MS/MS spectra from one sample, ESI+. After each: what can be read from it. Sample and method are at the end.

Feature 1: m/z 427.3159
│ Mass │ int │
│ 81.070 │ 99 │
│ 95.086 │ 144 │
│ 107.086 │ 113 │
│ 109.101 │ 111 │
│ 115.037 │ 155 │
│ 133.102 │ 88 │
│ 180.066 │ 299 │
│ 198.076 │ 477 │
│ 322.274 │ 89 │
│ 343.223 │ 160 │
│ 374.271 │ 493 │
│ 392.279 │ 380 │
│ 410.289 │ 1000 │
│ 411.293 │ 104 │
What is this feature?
Ion formula probably C23H43N2O5+. Eluted at 384 s.
Peak formulas, by exact mass: 410.289 C23H40NO5+ | 392.279 C23H38NO4+ | 374.271 C23H36NO3+ | 343.223 C17H31N2O5+ | 322.274 C20H36NO2+ | 198.076 C9H12NO4+ | 180.066 C9H10NO3+ | 133.102 C10H13+ | 109.101 C8H13+ | 107.086 C8H11+ | 95.086 C7H11+ | 81.070 C6H9+

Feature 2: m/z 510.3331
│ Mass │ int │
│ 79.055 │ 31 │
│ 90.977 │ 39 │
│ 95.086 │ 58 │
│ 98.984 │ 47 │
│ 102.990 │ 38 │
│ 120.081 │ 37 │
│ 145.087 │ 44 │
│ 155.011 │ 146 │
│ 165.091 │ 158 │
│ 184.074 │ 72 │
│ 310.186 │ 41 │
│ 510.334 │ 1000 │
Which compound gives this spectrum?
Small ions: 145.087 C7H13O3+, 120.081 C8H10N+, 95.086 C7H11+. Commonly read as 120.081 (phenylalanine immonium), though other structures fit. Formula candidates: C28H49NO5P+ (85% of fragment height). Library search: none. Eluted at 384 s.

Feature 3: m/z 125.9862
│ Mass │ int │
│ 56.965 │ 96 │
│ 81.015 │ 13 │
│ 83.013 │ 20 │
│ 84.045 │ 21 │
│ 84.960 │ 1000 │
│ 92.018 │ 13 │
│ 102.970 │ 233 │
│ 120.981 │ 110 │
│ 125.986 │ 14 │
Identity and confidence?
Likely calcium adduct ion: CaC3H4NO2+. Eluted at 385 s.

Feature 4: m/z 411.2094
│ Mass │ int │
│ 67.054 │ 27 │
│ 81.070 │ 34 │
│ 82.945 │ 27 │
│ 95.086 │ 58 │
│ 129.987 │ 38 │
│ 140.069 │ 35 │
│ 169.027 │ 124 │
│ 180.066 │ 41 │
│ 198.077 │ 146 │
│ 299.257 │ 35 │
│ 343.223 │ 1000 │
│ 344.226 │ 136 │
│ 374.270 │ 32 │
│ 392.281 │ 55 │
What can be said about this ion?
Small ions: 95.086 C7H11+. Formula candidates: C18H32N2NaO7+ (64% of fragment height). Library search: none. Eluted at 386 s.

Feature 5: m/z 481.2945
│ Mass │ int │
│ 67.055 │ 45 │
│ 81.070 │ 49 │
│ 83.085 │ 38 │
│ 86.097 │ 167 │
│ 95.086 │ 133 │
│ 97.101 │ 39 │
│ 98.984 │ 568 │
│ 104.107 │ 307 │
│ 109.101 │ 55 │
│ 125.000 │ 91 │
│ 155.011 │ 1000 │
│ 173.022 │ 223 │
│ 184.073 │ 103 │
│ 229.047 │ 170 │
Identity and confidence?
Small ions: 109.101 C8H13+, 104.107 C5H14NO+, 95.086 C7H11+, 86.097 C5H12N+. Commonly read as 104.107 (choline), though other structures fit. No confident formula. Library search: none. Eluted at 387 s.

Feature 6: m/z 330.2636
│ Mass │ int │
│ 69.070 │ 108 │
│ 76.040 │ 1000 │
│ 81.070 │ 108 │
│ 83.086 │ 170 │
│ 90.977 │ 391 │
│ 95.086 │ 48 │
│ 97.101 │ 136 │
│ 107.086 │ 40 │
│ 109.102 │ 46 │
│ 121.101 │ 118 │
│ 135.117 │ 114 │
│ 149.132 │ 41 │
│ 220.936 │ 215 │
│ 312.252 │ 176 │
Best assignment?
[M+H]+ of C18H35NO4; a weak lead is 3-hydroxyhexadecanoyl glycine, CCCCCCCCCCCCCC(O)CC(=O)NCC(=O)O or something close to it. Likely class: Carboxylic acids and derivatives. Eluted at 388 s.
Candidates for C18H35NO4 [M+H]+, with the chance of each: 0.61 3-hydroxyhexadecanoyl glycine, CCCCCCCCCCCCCC(O)CC(=O)NCC(=O)O | 0.03 CCCCCCCCCC(O)CCCCCC(=O)NCC(=O)O (in silico) | 0.36 other
Peak formulas, by exact mass: 312.252 C18H34NO3+ | 149.132 C11H17+ | 135.117 C10H15+ | 121.101 C9H13+ | 109.102 C8H13+ | 107.086 C8H11+ | 97.101 C7H13+ | 95.086 C7H11+ | 83.086 C6H11+ | 81.070 C6H9+ | 76.040 C2H6NO2+ | 69.070 C5H9+

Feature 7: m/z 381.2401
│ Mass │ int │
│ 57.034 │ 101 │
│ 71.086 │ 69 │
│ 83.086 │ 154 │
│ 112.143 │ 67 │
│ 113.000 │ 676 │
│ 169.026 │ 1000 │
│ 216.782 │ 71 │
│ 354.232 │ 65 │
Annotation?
Tentatively Tri(butoxyethyl)phosphate, CCCCOCCOP(=O)(OCCOCCCC)OCCOCCCC (C18H39O7P, [M+H-H2O]+). This ion alone may not settle the call. Eluted at 389 s.
Peak formulas, by exact mass: 169.026 C4H10O5P+ | 113.000 CH6O4P+ | 83.086 C6H11+ | 71.086 C5H11+ | 57.034 C3H5O+

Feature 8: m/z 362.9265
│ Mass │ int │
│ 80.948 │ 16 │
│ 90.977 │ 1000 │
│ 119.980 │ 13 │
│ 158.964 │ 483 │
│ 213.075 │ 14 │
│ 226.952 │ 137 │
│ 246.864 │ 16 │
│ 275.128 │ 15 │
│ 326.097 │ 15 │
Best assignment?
Likely salt cluster ion: C5H5O10Na6+. Eluted at 390 s.

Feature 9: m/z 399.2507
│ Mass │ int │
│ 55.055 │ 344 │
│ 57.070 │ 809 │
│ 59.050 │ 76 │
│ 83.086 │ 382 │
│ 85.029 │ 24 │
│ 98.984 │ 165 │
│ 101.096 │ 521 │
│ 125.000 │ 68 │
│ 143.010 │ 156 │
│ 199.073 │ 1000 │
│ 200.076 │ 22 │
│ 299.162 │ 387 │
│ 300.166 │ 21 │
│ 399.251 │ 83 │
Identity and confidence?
Likely Tri(butoxyethyl)phosphate, CCCCOCCOP(=O)(OCCOCCCC)OCCOCCCC (C18H39O7P, [M+H]+). Likely class: Organic phosphoric acids and derivatives. Eluted at 391 s.
Candidates for C18H39O7P [M+H]+, with the chance of each: 0.86 Tri(butoxyethyl)phosphate, CCCCOCCOP(=O)(OCCOCCCC)OCCOCCCC | 0.14 other
Peak formulas, by exact mass: 399.251 C18H40O7P+ (precursor) | 299.162 C12H28O6P+ from *OP(=O)(OCCOCCCC)OCCOCCCC | 199.073 C6H16O5P+ | 143.010 C2H8O5P+ | 125.000 C2H6O4P+ | 101.096 C6H13O+ from *CCOCCCC | 98.984 H4O4P+ | 83.086 C6H11+ | 59.050 C3H7O+ | 57.070 C4H9+ from *CCCC | 55.055 C4H7+

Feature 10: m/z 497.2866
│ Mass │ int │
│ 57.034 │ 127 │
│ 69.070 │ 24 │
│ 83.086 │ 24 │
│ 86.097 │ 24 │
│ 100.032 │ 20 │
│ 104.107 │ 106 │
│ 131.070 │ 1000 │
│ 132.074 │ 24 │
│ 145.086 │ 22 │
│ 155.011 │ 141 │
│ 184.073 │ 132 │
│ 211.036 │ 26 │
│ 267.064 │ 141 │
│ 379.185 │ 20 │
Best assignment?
Ion formula probably C23H46O9P+. Eluted at 391 s.
Peak formulas, by exact mass: 267.064 C9H16O7P+ | 184.073 C9H12O4+• | 155.011 C3H8O5P+ | 131.070 C6H11O3+ | 57.034 C3H5O+

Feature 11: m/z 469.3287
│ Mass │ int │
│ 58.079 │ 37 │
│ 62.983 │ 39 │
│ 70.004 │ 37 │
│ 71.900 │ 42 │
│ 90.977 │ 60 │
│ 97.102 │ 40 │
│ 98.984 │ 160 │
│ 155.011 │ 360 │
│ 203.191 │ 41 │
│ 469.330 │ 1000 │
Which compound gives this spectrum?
Small ions: 97.102 C7H13+. Formula candidates: C23H50O7P+ (49% of fragment height). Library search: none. Eluted at 392 s.

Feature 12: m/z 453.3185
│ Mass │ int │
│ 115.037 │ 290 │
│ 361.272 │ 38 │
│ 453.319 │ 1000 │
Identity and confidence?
Likely formula C24H46O6 ([M+Na]+, ion C24H46NaO6+). Eluted at 393 s.
Peak formulas, by exact mass: 453.319 C24H46NaO6+ (precursor) | 361.272 C21H38NaO3+ | 115.037 C3H8NaO3+

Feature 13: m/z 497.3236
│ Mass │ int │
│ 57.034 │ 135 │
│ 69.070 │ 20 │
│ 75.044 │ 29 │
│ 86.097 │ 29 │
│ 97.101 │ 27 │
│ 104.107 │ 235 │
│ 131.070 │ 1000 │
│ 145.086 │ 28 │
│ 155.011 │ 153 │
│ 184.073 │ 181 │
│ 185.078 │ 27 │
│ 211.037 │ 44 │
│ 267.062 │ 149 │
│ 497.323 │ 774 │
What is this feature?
Ion formula probably C29H46NaO5+. Likely class: Prenol lipids. This ion alone may not settle the call. Eluted at 393 s.
Peak formulas, by exact mass: 497.323 C29H46NaO5+ (precursor) | 211.037 C11H8NaO3+ | 184.073 C9H12O4+• | 131.070 C6H11O3+ | 57.034 C3H5O+

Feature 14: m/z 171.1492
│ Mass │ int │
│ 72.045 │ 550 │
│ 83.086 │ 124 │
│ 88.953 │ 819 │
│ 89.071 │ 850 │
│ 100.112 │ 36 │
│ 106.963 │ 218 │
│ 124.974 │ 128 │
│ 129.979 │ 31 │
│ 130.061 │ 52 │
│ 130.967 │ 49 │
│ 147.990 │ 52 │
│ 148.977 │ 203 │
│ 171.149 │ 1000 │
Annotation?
Likely formula C9H18N2O ([M+H]+, ion C9H19N2O+). Eluted at 395 s.
Candidates for C9H18N2O [M+H]+, with the chance of each: 0.31 3-Cyclohexyl-1,1-dimethylurea, CN(C)C(=O)NC1CCCCC1 | 0.04 1-Cyclohexyl-3-ethylurea, CCNC(=O)NC1CCCCC1 | 0.65 other
Peak formulas, by exact mass: 171.149 C9H19N2O+ (precursor) | 100.112 C6H14N+ | 89.071 C3H9N2O+ | 83.086 C6H11+ | 72.045 C3H6NO+

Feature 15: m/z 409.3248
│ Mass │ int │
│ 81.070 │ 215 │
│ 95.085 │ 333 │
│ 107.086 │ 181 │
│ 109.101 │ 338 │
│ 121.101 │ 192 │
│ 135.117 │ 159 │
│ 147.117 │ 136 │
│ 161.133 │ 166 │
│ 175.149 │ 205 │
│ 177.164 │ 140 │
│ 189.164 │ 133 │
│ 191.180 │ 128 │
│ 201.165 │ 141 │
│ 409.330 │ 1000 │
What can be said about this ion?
Small ions: 161.133 C12H17+, 147.117 C11H15+, 135.117 C10H15+, 121.101 C9H13+, 109.101 C8H13+, 107.086 C8H11+, 95.085 C7H11+, 81.070 C6H9+. Formula candidates: C24H45N2OS+ (96% of fragment height). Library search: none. Eluted at 395 s.

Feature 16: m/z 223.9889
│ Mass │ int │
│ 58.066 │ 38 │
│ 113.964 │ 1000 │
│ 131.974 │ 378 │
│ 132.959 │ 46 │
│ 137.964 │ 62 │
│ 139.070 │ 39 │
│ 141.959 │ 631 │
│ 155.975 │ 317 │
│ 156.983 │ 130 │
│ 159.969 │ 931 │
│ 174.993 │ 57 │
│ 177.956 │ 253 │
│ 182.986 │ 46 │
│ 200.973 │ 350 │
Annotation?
Likely inorganic or metal-containing ion. Eluted at 398 s.

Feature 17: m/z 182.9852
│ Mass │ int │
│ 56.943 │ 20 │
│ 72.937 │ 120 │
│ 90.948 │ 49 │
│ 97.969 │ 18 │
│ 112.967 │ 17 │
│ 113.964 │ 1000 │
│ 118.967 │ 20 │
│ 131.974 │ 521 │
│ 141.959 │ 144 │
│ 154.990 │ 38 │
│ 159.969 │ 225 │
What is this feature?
Likely inorganic or metal-containing ion. Eluted at 400 s.

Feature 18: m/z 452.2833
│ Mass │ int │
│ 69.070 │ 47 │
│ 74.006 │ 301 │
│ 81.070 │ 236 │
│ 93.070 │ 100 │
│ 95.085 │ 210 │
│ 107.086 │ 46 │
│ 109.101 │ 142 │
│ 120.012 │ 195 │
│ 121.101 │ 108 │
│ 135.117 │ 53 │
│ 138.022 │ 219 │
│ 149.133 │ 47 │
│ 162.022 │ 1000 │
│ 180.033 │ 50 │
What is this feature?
Tentatively CC(=O)NC(CS(=O)CC=C(C)CCC=C(C)CCC=C(C)CCC=C(C)C)C(=O)O (C25H41NO4S, [M+H]+). Eluted at 400 s.
Candidates for C25H41NO4S [M+H]+, with the chance of each: 0.52 CC(=O)NC(CS(=O)CC=C(C)CCC=C(C)CCC=C(C)CCC=C(C)C)C(=O)O | 0.48 other
Peak formulas, by exact mass: 180.033 C5H10NO4S+ | 162.022 C5H8NO3S+ | 149.133 C11H17+ | 138.022 C3H8NO3S+ | 135.117 C10H15+ | 121.101 C9H13+ | 120.012 C3H6NO2S+ | 109.101 C8H13+ | 107.086 C8H11+ | 95.085 C7H11+ | 93.070 C7H9+ | 81.070 C6H9+ | 74.006 C2H4NS+ | 69.070 C5H9+

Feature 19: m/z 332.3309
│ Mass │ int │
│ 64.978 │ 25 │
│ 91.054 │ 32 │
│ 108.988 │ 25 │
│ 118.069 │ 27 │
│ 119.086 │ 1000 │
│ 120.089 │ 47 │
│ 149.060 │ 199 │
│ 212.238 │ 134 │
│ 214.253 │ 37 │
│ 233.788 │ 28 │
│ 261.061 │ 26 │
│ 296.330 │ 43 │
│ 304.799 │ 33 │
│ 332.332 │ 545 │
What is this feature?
Ion formula probably C23H42N+. This scan alone may not settle the call. Eluted at 401 s.
Peak formulas, by exact mass: 332.332 C23H42N+ (precursor) | 212.238 C14H30N+ | 119.086 C9H11+

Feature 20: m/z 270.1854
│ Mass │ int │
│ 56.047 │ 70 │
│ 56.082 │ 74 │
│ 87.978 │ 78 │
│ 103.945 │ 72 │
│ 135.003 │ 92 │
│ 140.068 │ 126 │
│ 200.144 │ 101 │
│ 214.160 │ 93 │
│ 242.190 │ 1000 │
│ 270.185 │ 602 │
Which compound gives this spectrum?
Likely formula C18H23NO ([M+H]+, ion C18H24NO+). This scan alone may not settle the call. Eluted at 403 s.
Peak formulas, by exact mass: 270.185 C18H24NO+ (precursor) | 242.190 C17H24N+ | 214.160 C15H20N+ | 200.144 C14H18N+

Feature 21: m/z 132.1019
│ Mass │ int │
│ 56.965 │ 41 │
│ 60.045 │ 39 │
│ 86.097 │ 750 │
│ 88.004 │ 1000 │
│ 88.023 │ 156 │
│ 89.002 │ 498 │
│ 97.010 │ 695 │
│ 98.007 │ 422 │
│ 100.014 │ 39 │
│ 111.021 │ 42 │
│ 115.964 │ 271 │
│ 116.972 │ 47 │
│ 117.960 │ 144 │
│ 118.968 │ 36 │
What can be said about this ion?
Ion formula C6H14NO2+; adduct and structure open. Some main peaks are unassigned, so the spectrum may be mixed. Eluted at 405 s.

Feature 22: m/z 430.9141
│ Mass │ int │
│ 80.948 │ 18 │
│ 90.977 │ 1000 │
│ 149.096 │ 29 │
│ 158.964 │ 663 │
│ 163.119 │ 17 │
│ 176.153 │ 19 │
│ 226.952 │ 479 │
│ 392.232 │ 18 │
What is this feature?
Likely salt cluster ion: C6H6O12Na7+. Eluted at 405 s.

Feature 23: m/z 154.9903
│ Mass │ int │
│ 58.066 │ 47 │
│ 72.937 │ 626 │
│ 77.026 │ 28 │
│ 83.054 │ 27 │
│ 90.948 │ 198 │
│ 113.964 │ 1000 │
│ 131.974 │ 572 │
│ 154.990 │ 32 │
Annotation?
Likely inorganic or metal-containing ion. Eluted at 406 s.

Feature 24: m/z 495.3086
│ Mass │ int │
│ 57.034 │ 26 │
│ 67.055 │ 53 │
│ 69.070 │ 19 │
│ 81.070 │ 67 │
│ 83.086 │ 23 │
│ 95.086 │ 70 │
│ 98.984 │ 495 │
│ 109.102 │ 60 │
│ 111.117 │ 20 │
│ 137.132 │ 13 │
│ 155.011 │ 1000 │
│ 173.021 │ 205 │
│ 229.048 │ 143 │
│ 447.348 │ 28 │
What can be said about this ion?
Likely formula C24H47O8P ([M+H]+, ion C24H48O8P+). Likely class: Glycerophospholipids. Eluted at 407 s.
Peak formulas, by exact mass: 229.048 C6H14O7P+ | 173.021 C3H10O6P+ | 155.011 C3H8O5P+ | 109.102 C8H13+ | 98.984 H4O4P+ | 95.086 C7H11+ | 81.070 C6H9+ | 67.055 C5H7+

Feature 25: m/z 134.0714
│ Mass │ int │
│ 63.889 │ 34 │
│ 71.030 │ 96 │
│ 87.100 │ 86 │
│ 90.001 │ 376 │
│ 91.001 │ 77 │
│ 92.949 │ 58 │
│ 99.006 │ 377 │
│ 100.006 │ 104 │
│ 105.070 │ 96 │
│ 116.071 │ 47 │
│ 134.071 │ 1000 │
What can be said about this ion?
Ion formula C7H8N3+; adduct and structure open. This scan alone may not settle the call. Eluted at 407 s.

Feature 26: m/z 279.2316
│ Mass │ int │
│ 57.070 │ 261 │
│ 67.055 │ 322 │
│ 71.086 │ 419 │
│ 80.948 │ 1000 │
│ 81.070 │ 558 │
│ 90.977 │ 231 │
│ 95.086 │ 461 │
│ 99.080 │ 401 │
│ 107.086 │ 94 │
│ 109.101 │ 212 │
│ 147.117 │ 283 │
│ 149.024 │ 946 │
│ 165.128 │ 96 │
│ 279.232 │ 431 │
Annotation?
Ion formula C18H31O2+; adduct and structure open. Likely class: Fatty Acyls. Possibly formed in the source. Eluted at 408 s.
Peak formulas, by exact mass: 279.232 C18H31O2+ (precursor) | 165.128 C11H17O+ | 147.117 C11H15+ | 109.101 C8H13+ | 107.086 C8H11+ | 99.080 C6H11O+ | 95.086 C7H11+ | 81.070 C6H9+ | 71.086 C5H11+ | 67.055 C5H7+ | 57.070 C4H9+

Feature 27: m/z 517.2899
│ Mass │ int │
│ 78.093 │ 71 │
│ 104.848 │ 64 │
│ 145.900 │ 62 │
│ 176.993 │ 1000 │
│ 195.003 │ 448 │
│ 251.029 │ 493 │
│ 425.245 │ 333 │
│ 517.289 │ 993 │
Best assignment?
Tentatively the lipid LPG O-18:2 (C24H47O8P, [M+Na]+). Eluted at 408 s.
Peak formulas, by exact mass: 517.289 C24H47NaO8P+ (precursor) | 251.029 C6H13NaO7P+ | 195.003 C3H9NaO6P+ | 176.993 C3H7NaO5P+

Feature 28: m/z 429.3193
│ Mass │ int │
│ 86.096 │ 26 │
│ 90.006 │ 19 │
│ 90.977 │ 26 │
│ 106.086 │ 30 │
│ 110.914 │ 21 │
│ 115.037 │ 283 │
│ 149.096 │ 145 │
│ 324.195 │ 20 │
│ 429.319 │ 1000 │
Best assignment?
Ion formula probably C22H46NaO6+. This scan alone may not settle the call. Eluted at 409 s.
Peak formulas, by exact mass: 429.319 C22H46NaO6+ (precursor) | 149.096 C10H13O+ | 115.037 C3H8NaO3+

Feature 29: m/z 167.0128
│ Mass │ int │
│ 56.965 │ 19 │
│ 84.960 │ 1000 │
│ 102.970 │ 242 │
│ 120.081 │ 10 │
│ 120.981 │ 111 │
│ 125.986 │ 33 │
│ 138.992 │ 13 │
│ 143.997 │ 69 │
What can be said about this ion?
Likely inorganic or metal-containing ion. Eluted at 412 s.
